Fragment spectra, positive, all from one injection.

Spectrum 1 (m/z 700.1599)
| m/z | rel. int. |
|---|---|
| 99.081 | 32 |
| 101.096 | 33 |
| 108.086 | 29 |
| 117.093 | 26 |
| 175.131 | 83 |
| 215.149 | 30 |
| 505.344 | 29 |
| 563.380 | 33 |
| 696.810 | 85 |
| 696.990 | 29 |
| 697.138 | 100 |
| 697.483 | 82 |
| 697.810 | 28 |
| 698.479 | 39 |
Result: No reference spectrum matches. No formula scored well. Low-mass fragments fit 101.096 C6H13O+. It comes off at 578 s.

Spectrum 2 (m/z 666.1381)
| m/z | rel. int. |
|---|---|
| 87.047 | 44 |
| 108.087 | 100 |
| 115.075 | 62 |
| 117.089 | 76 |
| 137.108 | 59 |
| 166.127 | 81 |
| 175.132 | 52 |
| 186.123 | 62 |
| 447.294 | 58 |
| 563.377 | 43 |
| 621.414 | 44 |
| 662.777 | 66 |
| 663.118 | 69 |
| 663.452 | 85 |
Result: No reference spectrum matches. No formula scored well. Low-mass fragments fit 137.108 C8H13N2+, 115.075 C6H11O2+. It comes off at 571 s.

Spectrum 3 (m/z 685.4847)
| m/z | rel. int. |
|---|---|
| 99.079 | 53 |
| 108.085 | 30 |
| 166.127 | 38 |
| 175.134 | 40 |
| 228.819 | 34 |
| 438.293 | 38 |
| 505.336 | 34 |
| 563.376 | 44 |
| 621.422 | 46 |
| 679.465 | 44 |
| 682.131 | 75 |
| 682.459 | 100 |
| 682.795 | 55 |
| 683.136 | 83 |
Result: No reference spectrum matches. No formula scored well. It comes off at 583 s.

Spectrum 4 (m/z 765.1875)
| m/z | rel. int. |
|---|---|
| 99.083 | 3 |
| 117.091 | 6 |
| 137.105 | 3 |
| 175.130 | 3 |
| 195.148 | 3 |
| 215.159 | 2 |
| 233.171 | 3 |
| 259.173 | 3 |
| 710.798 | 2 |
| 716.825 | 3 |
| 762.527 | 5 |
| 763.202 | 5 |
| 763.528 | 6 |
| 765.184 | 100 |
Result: Tentative composition C32H38NaO20+. A better scan would help confirm this. It comes off at 578 s.

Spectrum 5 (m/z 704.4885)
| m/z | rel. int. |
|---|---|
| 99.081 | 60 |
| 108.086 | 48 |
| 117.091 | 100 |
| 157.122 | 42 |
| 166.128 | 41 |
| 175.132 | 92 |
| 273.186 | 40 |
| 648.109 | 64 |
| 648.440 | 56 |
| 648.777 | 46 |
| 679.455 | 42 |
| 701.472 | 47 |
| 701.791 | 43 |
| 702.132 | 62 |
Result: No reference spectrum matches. No formula scored well. Low-mass fragments fit 157.122 C9H17O2+, 117.091 C6H13O2+, 99.081 C6H11O+. It comes off at 559 s.

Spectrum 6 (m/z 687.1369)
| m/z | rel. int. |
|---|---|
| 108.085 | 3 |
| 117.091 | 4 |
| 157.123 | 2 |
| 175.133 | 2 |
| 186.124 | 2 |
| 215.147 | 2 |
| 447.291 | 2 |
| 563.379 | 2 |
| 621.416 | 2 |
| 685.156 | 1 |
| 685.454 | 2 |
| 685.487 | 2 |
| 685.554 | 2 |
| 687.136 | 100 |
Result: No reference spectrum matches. No formula scored well. Low-mass fragments fit 157.123 C9H17O2+, 117.091 C6H13O2+. It comes off at 585 s.

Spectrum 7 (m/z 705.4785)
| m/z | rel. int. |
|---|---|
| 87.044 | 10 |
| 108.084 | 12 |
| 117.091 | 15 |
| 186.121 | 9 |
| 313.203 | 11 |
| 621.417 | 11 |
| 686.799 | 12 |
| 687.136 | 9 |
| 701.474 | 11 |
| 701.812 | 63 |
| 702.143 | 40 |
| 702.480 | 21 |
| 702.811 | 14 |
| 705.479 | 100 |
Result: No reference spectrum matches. No formula scored well. Low-mass fragments fit 117.091 C6H13O2+, 87.044 C4H7O2+. It comes off at 594 s.

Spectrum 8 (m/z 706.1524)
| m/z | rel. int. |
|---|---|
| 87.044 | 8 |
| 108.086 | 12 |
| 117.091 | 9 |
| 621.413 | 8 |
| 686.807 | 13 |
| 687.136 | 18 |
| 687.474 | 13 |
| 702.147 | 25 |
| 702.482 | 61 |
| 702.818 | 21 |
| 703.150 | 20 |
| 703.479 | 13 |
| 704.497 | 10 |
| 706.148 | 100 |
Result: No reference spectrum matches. No formula scored well. Low-mass fragments fit 117.091 C6H13O2+, 87.044 C4H7O2+. It comes off at 590 s.

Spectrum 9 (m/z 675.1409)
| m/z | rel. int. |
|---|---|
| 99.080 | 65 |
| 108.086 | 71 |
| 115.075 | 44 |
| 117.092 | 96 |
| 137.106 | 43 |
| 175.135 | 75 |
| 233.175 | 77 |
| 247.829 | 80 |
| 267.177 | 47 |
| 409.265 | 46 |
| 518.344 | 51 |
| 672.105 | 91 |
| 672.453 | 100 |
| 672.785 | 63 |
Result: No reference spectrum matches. No formula scored well. Low-mass fragments fit 115.075 C6H11O2+. It comes off at 563 s.

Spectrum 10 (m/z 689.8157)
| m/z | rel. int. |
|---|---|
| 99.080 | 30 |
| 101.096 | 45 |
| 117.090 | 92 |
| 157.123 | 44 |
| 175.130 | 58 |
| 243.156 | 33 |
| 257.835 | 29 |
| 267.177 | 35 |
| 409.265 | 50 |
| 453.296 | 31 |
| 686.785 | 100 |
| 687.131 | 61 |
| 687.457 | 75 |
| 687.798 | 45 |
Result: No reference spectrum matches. No formula scored well. Low-mass fragments fit 101.096 C6H13O+, 99.080 C6H11O+. It comes off at 560 s.

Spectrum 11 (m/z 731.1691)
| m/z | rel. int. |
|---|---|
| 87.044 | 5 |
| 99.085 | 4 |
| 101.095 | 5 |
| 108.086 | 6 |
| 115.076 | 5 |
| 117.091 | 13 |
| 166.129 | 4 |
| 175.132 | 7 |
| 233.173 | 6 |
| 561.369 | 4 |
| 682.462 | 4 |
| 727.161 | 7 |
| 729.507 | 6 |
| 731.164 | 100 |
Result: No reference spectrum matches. No formula scored well. Low-mass fragments fit 117.091 C6H13O2+, 87.044 C4H7O2+. It comes off at 568 s.

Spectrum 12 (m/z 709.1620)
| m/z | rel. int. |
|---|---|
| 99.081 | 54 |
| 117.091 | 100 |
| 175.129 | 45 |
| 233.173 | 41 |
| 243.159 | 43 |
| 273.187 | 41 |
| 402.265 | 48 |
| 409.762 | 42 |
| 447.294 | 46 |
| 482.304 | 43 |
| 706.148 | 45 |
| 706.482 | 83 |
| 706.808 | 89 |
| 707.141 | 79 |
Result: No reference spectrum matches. No formula scored well. Low-mass fragments fit 117.091 C6H13O2+, 99.081 C6H11O+. It comes off at 573 s.

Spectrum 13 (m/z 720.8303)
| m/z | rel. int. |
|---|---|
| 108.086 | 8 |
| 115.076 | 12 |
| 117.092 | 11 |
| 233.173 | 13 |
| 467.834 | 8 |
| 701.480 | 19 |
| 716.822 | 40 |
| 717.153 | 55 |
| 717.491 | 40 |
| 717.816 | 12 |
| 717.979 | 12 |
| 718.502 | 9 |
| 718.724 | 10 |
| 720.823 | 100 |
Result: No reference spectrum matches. No formula scored well. Low-mass fragments fit 115.076 C6H11O2+. It comes off at 584 s.

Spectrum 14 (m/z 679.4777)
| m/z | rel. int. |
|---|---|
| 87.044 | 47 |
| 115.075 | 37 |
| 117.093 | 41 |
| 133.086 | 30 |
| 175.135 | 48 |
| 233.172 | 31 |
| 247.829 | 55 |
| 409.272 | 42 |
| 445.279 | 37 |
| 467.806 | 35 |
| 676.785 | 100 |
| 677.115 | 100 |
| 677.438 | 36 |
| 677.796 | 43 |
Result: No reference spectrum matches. No formula scored well. Low-mass fragments fit 133.086 C6H13O3+, 87.044 C4H7O2+. It comes off at 579 s.

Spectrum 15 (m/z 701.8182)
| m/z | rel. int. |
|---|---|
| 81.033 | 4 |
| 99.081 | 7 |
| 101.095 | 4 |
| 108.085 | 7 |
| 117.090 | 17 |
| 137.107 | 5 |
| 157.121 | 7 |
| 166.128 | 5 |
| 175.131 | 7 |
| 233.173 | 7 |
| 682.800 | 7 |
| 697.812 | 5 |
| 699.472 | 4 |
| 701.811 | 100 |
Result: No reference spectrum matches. No formula scored well. Low-mass fragments fit 137.107 C8H13N2+, 99.081 C6H11O+, 81.033 C5H5O+. It comes off at 574 s.

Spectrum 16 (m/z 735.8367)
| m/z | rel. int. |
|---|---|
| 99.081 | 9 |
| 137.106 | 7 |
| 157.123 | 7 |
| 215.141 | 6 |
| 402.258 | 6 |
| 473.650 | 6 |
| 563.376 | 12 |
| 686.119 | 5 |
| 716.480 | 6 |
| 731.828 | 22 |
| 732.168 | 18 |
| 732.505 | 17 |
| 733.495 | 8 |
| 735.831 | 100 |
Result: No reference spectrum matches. No formula scored well. Low-mass fragments fit 157.123 C9H17O2+. It comes off at 581 s.

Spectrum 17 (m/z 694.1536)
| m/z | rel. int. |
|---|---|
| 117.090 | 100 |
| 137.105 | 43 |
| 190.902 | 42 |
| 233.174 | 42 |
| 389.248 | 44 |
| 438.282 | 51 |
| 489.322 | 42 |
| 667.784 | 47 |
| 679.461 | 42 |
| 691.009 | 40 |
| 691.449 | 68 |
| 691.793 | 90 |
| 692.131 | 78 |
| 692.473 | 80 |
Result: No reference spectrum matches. No formula scored well. It comes off at 574 s.

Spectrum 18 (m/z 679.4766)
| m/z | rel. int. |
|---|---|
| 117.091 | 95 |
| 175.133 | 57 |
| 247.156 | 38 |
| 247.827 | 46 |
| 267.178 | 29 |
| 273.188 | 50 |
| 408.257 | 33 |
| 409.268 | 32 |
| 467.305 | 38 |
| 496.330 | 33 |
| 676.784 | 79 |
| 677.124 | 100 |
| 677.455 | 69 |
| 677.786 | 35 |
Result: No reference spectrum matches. No formula scored well. Low-mass fragments fit 117.091 C6H13O2+. It comes off at 581 s.

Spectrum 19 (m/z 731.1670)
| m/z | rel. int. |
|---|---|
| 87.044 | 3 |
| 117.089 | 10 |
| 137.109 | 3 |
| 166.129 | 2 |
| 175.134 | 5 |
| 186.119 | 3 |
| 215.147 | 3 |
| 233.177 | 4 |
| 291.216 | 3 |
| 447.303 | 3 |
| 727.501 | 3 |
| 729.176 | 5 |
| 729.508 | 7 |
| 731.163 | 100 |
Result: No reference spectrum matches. No formula scored well. Low-mass fragments fit 87.044 C4H7O2+. It comes off at 569 s.

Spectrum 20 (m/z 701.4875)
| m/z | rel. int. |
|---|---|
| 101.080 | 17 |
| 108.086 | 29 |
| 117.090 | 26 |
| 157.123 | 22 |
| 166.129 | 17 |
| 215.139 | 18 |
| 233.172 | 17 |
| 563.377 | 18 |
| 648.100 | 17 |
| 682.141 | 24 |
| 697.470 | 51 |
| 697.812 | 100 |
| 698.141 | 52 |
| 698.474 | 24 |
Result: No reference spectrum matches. No formula scored well. It comes off at 571 s.

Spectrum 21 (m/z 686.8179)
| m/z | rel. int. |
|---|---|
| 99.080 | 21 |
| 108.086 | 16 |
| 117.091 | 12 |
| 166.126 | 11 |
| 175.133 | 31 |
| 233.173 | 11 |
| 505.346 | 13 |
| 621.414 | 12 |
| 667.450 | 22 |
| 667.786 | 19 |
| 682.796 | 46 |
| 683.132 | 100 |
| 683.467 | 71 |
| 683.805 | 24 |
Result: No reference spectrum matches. No formula scored well. Low-mass fragments fit 117.091 C6H13O2+, 99.080 C6H11O+. It comes off at 575 s.

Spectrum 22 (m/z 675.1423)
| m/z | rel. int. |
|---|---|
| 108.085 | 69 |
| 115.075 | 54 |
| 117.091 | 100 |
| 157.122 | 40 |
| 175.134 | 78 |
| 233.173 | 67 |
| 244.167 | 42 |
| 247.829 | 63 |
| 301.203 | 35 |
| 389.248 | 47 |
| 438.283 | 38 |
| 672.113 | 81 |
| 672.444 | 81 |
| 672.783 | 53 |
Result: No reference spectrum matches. No formula scored well. Low-mass fragments fit 157.122 C9H17O2+, 117.091 C6H13O2+. It comes off at 564 s.

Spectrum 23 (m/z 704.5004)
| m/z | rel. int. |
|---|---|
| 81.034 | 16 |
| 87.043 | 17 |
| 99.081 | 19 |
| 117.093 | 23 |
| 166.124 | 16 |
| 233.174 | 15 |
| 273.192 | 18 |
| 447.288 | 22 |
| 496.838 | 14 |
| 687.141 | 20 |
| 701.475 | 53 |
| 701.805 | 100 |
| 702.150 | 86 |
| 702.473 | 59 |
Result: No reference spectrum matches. No formula scored well. Low-mass fragments fit 99.081 C6H11O+, 87.043 C4H7O2+, 81.034 C5H5O+. It comes off at 595 s.

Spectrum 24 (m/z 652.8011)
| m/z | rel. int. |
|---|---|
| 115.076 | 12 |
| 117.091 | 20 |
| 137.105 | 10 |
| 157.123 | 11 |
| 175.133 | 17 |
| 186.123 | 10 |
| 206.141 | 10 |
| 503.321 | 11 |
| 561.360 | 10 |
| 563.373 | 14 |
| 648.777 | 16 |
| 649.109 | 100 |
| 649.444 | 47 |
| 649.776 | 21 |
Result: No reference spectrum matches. No formula scored well. Low-mass fragments fit 117.091 C6H13O2+, 115.076 C6H11O2+. It comes off at 568 s.

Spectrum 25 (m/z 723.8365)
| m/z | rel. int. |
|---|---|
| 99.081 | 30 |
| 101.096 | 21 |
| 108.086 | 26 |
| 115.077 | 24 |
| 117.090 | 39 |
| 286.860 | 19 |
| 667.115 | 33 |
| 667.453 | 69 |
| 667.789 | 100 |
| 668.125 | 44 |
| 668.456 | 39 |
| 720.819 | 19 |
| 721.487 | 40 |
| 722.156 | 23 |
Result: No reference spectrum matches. No formula scored well. Low-mass fragments fit 101.096 C6H13O+, 99.081 C6H11O+. It comes off at 571 s.

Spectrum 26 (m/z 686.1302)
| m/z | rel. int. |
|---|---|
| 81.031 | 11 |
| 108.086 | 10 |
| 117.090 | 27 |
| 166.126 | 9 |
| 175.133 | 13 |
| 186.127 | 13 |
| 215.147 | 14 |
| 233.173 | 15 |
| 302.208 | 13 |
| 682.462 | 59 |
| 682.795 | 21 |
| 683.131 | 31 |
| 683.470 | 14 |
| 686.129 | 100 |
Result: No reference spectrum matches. No formula scored well. It comes off at 580 s.

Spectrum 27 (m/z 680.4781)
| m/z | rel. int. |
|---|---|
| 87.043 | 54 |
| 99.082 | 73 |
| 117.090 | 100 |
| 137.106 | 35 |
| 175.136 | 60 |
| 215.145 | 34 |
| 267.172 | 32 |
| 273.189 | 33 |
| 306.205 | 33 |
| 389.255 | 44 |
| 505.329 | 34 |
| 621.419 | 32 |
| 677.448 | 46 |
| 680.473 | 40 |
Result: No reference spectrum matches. No formula scored well. Low-mass fragments fit 87.043 C4H7O2+. It comes off at 573 s.

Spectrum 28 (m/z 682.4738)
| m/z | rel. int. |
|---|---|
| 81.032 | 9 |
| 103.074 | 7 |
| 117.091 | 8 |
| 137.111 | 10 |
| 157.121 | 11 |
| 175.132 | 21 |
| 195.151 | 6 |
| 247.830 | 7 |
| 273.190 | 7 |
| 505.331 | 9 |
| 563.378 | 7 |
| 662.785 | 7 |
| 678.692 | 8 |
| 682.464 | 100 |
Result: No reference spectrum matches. No formula scored well. Low-mass fragments fit 117.091 C6H13O2+. It comes off at 562 s.

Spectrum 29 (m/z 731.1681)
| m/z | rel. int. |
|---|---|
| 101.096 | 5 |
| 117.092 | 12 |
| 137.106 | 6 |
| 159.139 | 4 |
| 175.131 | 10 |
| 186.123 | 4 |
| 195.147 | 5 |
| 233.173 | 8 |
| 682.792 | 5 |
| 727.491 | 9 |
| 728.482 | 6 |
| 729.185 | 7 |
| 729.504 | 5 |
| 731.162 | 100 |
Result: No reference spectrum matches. No formula scored well. Low-mass fragments fit 101.096 C6H13O+. It comes off at 567 s.
